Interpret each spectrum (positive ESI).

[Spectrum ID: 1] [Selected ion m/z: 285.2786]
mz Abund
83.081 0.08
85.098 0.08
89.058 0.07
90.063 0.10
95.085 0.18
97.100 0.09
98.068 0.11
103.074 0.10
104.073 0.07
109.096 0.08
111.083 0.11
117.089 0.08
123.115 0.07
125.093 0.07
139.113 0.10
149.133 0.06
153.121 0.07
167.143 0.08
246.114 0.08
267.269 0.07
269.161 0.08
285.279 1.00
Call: The ion is C18H37O2+. Eluted at 8.3 min.

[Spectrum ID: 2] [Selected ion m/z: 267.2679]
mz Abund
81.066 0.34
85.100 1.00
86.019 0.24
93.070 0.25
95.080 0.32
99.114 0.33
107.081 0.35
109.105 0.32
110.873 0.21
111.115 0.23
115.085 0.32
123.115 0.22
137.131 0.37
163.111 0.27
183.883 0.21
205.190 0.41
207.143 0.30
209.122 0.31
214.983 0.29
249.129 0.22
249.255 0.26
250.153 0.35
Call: Best ion formula, uncertain: C18H35O+. Some main peaks are unassigned, so the spectrum may be mixed. Eluted at 8.3 min.

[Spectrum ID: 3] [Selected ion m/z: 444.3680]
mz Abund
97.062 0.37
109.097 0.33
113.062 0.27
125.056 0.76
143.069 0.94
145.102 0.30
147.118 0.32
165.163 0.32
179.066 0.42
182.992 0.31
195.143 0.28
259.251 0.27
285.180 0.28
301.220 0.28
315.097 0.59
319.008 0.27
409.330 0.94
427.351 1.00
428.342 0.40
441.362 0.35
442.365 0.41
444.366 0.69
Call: Neutral losses: H2O + NH3 to 409.330. By mass alone: 165.163 C12H21+. No confident formula. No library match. Eluted at 8.3 min.

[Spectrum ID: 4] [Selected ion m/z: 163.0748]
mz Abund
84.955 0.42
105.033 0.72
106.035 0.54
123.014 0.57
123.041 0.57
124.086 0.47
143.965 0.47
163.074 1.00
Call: The ion is C10H11O2+. A better scan would help confirm this. Eluted at 8.6 min.

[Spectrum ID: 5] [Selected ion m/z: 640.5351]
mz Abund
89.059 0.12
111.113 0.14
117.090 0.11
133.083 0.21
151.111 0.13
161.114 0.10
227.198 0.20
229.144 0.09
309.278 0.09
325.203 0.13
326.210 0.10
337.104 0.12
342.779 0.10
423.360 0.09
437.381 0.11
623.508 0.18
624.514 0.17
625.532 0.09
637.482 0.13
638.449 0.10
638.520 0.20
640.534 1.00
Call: Best ion formula, uncertain: C34H74NO9+. Eluted at 8.6 min.

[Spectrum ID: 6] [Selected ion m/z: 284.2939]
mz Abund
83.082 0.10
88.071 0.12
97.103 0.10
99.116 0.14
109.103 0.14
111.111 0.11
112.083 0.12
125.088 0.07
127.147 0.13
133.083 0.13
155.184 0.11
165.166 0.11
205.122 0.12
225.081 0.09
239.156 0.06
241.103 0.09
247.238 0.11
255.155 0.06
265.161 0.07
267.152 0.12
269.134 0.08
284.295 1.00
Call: Best ion formula, uncertain: C18H38NO+. A better scan would help confirm this. Eluted at 8.6 min.

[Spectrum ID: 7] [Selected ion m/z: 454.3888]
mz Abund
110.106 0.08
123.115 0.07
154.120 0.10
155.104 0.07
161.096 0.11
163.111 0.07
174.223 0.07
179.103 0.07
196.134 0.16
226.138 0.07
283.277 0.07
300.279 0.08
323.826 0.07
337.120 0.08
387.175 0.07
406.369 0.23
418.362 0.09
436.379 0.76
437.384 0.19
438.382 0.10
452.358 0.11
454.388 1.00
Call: Best ion formula, uncertain: C27H52NO4+. Eluted at 8.7 min.

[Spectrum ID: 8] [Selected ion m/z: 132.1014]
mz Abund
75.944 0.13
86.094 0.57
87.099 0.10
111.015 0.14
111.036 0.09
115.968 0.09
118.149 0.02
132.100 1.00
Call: Best ion formula, uncertain: C6H14NO2+. Eluted at 8.7 min.

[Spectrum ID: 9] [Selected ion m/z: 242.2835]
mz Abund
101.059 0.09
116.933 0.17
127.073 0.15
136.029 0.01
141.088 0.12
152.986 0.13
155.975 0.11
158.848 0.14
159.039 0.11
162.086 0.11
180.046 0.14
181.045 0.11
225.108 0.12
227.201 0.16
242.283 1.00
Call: Best ion formula, uncertain: C16H36N+. A better scan would help confirm this. Some main peaks are unassigned, so the spectrum may be mixed. Eluted at 8.7 min.

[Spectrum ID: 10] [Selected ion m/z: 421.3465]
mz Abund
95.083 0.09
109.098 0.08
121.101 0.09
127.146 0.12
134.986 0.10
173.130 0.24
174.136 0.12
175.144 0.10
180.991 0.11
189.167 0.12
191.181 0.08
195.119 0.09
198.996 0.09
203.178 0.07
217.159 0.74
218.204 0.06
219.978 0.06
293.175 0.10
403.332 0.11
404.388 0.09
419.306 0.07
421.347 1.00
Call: Best ion formula, uncertain: C30H45O+. Eluted at 8.8 min.

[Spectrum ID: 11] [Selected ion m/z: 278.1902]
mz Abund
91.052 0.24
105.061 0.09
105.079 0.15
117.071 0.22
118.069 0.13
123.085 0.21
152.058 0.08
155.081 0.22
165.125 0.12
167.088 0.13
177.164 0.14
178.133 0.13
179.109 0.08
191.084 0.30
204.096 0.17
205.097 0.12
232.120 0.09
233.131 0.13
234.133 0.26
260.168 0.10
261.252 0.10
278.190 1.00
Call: The ion is C20H24N+. Eluted at 8.8 min.

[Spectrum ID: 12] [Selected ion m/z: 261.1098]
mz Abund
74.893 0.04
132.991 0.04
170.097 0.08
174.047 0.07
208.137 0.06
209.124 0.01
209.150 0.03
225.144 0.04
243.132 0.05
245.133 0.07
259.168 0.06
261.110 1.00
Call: The ion is C13H18NaO4+. Another ion of the same compound would help confirm this. Eluted at 8.8 min.

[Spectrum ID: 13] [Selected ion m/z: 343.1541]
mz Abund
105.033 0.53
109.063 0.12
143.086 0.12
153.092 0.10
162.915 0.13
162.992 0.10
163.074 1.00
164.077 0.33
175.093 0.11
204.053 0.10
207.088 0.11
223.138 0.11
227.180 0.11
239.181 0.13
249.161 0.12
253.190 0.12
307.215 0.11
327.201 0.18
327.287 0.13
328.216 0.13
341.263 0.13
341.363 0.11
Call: [M+H]+ of C20H22O5; probably Di(propylene glycol) dibenzoate, CC(COCC(C)OC(=O)c1ccccc1)OC(=O)c1ccccc1 or a near isomer. Eluted at 8.8 min.

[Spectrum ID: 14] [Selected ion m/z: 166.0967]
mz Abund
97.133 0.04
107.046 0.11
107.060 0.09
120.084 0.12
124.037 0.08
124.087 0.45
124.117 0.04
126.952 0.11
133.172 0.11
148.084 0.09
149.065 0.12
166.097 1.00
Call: Best ion formula, uncertain: C8H12N3O+. A better scan would help confirm this. Eluted at 8.9 min.
Fragment ions: 107.046 C5H5N3+• | 107.060 C6H7N2+ (loss of C2H5NO) | 124.087 C6H10N3+ (loss of C2H2O) | 166.097 C8H12N3O+ precursor

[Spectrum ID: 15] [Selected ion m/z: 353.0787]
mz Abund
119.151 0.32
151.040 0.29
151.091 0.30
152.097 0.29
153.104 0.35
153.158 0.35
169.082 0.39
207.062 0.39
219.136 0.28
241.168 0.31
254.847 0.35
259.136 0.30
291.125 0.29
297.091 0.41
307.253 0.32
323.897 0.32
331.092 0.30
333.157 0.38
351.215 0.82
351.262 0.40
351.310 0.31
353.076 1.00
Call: Best ion formula, uncertain: C18H18KO5+. Another ion of the same compound would help confirm this. Some main peaks are unassigned, so the spectrum may be mixed. Eluted at 9.0 min.

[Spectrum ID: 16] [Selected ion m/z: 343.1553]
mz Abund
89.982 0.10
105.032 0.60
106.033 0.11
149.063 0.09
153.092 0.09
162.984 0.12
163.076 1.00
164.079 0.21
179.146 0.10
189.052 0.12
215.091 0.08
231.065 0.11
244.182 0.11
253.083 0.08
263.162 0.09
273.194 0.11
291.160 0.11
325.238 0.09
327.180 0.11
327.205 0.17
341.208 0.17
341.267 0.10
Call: [M+H]+ of C20H22O5; probably Di(propylene glycol) dibenzoate, CC(COCC(C)OC(=O)c1ccccc1)OC(=O)c1ccccc1 or a near isomer. Some main peaks are unassigned, so the spectrum may be mixed. Eluted at 9.3 min.

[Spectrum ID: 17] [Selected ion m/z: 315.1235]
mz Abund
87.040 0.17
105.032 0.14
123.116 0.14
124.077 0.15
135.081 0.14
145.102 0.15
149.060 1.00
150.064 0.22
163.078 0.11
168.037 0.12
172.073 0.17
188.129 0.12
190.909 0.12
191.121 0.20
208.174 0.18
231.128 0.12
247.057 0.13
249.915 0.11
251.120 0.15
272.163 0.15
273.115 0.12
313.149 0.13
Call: Best ion formula, uncertain: C18H19O5+. Some main peaks are unassigned, so the spectrum may be mixed. Eluted at 9.4 min.

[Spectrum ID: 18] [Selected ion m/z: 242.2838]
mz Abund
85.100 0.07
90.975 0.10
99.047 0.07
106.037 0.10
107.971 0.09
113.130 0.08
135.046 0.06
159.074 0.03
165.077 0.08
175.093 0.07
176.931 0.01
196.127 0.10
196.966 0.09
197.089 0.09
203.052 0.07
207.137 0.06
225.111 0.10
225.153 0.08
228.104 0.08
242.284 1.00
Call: Best ion formula, uncertain: C16H36N+. A better scan would help confirm this. Eluted at 9.4 min.

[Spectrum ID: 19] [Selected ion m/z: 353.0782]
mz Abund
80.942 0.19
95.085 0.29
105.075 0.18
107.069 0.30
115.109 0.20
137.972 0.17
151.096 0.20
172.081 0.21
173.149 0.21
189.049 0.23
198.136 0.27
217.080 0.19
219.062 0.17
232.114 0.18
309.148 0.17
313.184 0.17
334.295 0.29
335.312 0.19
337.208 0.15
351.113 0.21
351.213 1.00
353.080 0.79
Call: By mass alone: 107.069 C4H11O3+, 95.085 C7H11+. No confident formula. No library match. Eluted at 9.5 min.

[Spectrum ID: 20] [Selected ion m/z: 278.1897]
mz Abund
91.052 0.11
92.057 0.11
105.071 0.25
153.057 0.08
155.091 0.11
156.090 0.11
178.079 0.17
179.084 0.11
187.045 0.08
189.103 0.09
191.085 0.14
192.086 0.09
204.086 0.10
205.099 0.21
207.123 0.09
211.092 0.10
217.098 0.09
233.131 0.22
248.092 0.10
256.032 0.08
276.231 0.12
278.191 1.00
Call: The ion is C20H24N+. Eluted at 9.5 min.

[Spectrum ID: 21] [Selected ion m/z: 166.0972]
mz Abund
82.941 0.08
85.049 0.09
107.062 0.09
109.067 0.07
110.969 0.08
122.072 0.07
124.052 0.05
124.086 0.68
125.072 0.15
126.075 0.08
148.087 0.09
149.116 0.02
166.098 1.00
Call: C8H12N3O+; most likely C8H11N3O as [M+H]+. No structure assigned. A better scan would help confirm this. Eluted at 9.7 min.
Fragment ions: 124.086 C6H10N3+ (loss of C2H2O) | 148.087 C8H10N3+ (loss of H2O) | 166.098 C8H12N3O+ precursor
Chance of each structure for C8H11N3O [M+H]+: N-(2,5-dimethylpyrimidin-4-yl)acetamide, CC(=O)Nc1nc(C)ncc1C (in silico): 0.07 | CC(=O)Nc1cnc(C)nc1C (in silico): 0.03 | CC(=O)Nc1nc(C)cnc1C (in silico): 0.03 | something else: 0.87

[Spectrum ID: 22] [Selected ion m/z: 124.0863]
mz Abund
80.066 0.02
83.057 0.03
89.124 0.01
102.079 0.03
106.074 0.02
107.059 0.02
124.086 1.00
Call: Best ion formula, uncertain: C6H10N3+. This spectrum alone may not be enough to confirm it. Eluted at 9.8 min.

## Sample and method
Organism or sample type: Homo sapiens
Acquired on: maXis
Preparation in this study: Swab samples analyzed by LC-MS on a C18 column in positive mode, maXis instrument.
Material: skin swab, hand
Method: C18 column, positive mode, maXis
Project: Surferbiome London
